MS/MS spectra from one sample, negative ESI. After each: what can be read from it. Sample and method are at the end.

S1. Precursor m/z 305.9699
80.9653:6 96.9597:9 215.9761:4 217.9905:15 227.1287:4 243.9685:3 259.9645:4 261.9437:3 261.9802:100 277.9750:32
Likely inorganic or metal-containing ion. tR 201 s. Collision energy 30.

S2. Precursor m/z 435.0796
103.0511:18[C3H7N2O2-] 114.0559:13[C5H8NO2-] 162.0559:15[C9H8NO2-] 186.0562:8[C11H8NO2-] 206.0455:100[C10H8NO4-] 216.0661:19[C12H10NO3-] 228.0277:14[C10H7NNaO4-] 290.1138:14 315.0850:7 331.1778:6
Best ion formula, uncertain: C20H16N2NaO8-. This ion alone may not settle the call. The spectrum may be mixed. tR 202 s. Collision energy 30.

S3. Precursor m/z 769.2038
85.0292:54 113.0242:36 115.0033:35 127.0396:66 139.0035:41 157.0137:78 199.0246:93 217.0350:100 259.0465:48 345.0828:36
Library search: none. No formula scored well. tR 202 s. Collision energy 30.

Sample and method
Organism or sample type: Mus musculus
Instrument: Thermo Orbitrap Exploris 120
Study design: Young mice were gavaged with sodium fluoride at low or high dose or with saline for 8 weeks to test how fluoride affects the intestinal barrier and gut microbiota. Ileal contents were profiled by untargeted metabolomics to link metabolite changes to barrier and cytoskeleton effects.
Run details: time: 8 weeks; strain: C57BL/6J; material: ileal contents; extract: 80% methanol-water; dose: 0 mg/kg; treatment: saline control (gavage)
Project: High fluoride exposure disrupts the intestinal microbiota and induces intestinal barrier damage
